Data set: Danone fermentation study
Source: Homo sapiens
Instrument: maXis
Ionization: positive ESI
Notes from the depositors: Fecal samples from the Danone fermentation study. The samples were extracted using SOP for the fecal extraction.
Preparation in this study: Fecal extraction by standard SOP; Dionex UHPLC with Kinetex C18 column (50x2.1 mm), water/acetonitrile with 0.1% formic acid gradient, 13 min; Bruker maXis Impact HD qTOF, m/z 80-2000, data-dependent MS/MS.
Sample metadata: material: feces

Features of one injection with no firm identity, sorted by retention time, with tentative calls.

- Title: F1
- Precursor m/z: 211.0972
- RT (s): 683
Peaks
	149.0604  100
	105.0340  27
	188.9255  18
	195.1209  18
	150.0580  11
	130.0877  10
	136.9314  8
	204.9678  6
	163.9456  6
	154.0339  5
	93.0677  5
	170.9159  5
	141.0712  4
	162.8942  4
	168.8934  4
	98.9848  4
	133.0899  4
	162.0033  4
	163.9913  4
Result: Likely 2-(2-Hydroxyethoxy)ethyl benzoate, O=C(OCCOCCO)c1ccccc1 (C11H14O4, [M+H]+). (p = 0.73).
Chance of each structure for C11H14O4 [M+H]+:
  2-(2-Hydroxyethoxy)ethyl benzoate, O=C(OCCOCCO)c1ccccc1 0.73
  none of these 0.27
Annotated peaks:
  105.0340 = C7H5O+ benzoyl
  149.0604 = C9H9O2+ (piece *CCOC(=O)c1ccccc1)

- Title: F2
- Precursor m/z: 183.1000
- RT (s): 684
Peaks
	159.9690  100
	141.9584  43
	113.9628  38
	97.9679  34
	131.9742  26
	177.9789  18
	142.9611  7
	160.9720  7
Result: Likely inorganic or metal-containing ion. (p = 0.80)

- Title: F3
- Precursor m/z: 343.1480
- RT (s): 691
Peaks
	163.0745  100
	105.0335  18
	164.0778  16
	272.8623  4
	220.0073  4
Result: Best ion formula, uncertain: C19H23N2O2S+. This scan alone may not settle the call. (p = 0.71).
Annotated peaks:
  105.0335 = C7H5O+
  163.0745 = C10H11O2+

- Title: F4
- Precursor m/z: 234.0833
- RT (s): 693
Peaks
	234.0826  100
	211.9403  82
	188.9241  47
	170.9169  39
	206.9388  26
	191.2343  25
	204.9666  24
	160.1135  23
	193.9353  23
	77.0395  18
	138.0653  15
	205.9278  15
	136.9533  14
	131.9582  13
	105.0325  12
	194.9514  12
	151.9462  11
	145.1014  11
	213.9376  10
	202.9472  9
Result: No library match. No formula scored well. Small ions: 138.0653 C6H8N3O+.

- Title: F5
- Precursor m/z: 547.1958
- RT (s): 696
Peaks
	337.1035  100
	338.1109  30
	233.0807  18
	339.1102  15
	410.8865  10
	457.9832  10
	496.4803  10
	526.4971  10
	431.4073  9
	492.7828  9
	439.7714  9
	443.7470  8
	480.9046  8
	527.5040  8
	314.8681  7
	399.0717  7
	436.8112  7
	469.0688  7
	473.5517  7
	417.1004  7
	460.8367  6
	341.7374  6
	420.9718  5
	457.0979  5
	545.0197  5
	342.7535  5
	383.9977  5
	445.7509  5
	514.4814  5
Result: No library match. Candidate ion formulas, none certain: C23H35N2O11S+ 0.11.

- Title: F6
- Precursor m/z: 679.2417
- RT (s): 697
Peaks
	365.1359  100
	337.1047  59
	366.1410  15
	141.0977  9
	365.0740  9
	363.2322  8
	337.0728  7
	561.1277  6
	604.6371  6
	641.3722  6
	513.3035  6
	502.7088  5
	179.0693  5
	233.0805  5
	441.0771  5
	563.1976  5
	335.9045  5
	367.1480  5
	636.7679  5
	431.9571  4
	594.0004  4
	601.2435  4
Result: Best ion formula, uncertain: C35H35N8O5S+. This scan alone may not settle the call. (p = 0.74).
Chance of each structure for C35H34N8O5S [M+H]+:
  [C-]#[N+]C(=Cc1cc2c(s1)-c1ccc(N(C)CCOC(=O)NCc3ccc(COc4nc(N)nc5nc[nH]c45)cc3)cc1C2(C)C)C(=O)OC 0.14
  COC(=O)C(C#N)=Cc1cc2c(s1)-c1ccc(N(C)CCOC(=O)NCc3ccc(COc4nc(N)nc5nc[nH]c45)cc3)cc1C2(C)C 0.05
  none of these 0.81
Annotated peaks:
  179.0693 = C10H11O3+

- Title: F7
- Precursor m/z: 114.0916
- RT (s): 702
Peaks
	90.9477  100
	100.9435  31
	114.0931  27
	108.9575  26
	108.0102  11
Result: Composition C6H12NO+; not identified further. This scan alone may not settle the call.

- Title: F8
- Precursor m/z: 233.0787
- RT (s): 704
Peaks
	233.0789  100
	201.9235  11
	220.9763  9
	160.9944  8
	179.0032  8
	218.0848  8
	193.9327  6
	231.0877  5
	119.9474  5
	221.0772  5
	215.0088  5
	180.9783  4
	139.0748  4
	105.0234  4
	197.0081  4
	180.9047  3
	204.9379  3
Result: Composition C11H14NaO4+; not identified further. Another ion of the same compound would help confirm this.

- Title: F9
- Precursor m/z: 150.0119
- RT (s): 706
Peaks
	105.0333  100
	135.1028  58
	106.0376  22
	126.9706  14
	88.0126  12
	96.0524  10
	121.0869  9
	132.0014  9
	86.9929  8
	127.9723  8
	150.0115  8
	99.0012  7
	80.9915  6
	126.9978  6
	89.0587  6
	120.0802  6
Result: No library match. No formula scored well.

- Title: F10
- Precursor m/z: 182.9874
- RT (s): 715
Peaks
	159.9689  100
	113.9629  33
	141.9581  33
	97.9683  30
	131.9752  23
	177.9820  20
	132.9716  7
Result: Likely inorganic or metal-containing ion. (p = 0.80)

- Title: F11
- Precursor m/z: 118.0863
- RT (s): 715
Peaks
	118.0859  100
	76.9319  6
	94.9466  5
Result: Best ion formula, uncertain: C5H12NO2+. This scan alone may not settle the call.

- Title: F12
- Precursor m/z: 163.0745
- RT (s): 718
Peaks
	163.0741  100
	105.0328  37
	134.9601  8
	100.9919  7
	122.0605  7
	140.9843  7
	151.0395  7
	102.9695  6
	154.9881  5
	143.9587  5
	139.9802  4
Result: Composition C10H11O2+; not identified further. This scan alone may not settle the call.

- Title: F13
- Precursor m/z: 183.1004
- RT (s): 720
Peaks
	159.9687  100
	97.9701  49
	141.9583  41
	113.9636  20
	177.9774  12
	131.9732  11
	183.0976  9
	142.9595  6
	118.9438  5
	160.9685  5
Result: Likely inorganic or metal-containing ion. (p = 0.80)

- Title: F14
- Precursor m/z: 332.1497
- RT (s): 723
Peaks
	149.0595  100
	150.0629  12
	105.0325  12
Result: Likely Diethylene glycol dibenzoate, O=C(OCCOCCOC(=O)c1ccccc1)c1ccccc1 (C18H18O5, [M+NH4]+). This scan alone may not settle the call. (p = 0.82).
Chance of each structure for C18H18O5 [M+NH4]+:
  Diethylene glycol dibenzoate, O=C(OCCOCCOC(=O)c1ccccc1)c1ccccc1 0.82
  none of these 0.18
Annotated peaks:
  105.0325 = C7H5O+ benzoyl
  149.0595 = C9H9O2+ (piece *CCOC(=O)c1ccccc1)

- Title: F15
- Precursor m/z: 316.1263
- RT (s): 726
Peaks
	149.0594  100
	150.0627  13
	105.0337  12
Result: Tentatively Diethylene glycol dibenzoate, O=C(OCCOCCOC(=O)c1ccccc1)c1ccccc1 (C18H18O5, [M+H]+). The selected precursor is its M+1 isotope peak. (p = 0.69)
